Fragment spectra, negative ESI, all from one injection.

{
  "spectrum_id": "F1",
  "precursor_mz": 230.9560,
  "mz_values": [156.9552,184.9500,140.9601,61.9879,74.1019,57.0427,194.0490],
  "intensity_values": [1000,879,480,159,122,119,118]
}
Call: Reads as inorganic or metal-containing ion. A better scan would help confirm this. Estimated probability 0.78. Retention 751 s. CE 35.

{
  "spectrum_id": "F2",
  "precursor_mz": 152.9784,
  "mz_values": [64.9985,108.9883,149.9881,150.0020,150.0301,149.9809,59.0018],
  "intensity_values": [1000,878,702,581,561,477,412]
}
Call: Reads as inorganic or metal-containing ion. A better scan would help confirm this. Estimated probability 0.78. Retention 769 s. CE 35.

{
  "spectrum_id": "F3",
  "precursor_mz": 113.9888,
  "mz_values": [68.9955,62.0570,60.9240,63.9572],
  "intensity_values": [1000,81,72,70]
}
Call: [M-H]- of C2HF3O2; best candidate, uncertain: Trifluoroacetic acid, O=C(O)C(F)(F)F. What was isolated is the M+1 isotope of that ion. Estimated probability 0.61. Retention 744 s. CE 35.

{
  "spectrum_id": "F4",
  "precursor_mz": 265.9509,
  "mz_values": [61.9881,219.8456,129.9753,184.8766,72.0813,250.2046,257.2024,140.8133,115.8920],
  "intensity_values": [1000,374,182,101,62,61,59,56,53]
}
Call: Reads as salt cluster ion (C3H3NO9Na3-). Estimated probability 0.97. Retention 763 s. CE 35.

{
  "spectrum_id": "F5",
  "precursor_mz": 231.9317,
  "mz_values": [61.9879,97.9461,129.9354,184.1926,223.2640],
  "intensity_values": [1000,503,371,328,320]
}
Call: Reads as inorganic or metal-containing ion. Estimated probability 0.65. Retention 763 s. CE 35.

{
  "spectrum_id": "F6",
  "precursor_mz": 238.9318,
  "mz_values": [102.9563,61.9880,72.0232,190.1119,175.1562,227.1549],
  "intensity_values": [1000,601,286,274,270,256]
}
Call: Reads as inorganic or metal-containing ion. A better scan would help confirm this. Estimated probability 0.78. Retention 747 s. CE 35.

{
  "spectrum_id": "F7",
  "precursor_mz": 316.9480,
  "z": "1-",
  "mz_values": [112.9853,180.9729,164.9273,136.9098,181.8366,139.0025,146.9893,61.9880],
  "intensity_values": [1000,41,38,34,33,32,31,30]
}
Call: Reads as inorganic or metal-containing ion. Estimated probability 0.80. Retention 743 s. CE 35.

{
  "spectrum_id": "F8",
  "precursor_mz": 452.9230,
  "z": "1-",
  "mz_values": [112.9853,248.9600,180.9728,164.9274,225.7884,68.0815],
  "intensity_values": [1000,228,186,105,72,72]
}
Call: Reads as inorganic or metal-containing ion. Estimated probability 0.80. Retention 749 s. CE 35.

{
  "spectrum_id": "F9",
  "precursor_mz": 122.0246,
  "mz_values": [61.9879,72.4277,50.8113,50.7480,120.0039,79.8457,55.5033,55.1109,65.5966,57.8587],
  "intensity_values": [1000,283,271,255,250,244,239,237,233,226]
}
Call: Ion formula probably C6H4NO2-. A better scan would help confirm this. Some main peaks are unassigned, so the spectrum may be mixed. Retention 766 s. CE 35.

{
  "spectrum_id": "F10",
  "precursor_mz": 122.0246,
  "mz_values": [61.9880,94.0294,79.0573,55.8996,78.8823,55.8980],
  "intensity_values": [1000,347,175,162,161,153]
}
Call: Ion formula probably C6H4NO2-. A better scan would help confirm this. Some main peaks are unassigned, so the spectrum may be mixed. Retention 756 s. CE 35.

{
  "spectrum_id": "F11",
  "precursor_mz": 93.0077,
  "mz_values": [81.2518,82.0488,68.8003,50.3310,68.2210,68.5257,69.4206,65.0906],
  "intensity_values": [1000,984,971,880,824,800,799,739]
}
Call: Reads as inorganic or metal-containing ion. A better scan would help confirm this. Estimated probability 0.78. Retention 765 s. CE 35.

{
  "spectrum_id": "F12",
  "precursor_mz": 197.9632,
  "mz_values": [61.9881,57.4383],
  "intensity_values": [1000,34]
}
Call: Reads as salt cluster ion (C2H2NO7Na2-). A better scan would help confirm this. Estimated probability 0.95. Retention 744 s. CE 35.

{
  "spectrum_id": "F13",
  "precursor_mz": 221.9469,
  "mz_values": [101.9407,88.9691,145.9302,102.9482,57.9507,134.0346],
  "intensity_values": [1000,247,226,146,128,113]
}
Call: Reads as inorganic or metal-containing ion. Estimated probability 0.80. Retention 750 s. CE 35.

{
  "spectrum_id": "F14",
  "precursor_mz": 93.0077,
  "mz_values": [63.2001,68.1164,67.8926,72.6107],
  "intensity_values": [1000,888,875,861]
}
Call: Reads as inorganic or metal-containing ion. A better scan would help confirm this. Estimated probability 0.78. Retention 770 s. CE 35.

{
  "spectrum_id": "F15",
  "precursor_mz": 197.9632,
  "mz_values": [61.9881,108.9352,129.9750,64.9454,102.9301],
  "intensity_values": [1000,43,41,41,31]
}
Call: Formula candidates: C4H5ClNO4S- 0.22. Retention 756 s. CE 35.

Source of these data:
Species: Vibrio cholerae
Acquired on: Thermo Fusion Orbitrap
Study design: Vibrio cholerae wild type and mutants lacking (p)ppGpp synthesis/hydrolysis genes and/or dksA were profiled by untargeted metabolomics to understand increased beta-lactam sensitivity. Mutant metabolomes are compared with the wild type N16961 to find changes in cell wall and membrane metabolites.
Run details: material: bacterial cells; method: rp neg; strain: N16961 background; sample source: Bacterial origin; factor: mutanat
Data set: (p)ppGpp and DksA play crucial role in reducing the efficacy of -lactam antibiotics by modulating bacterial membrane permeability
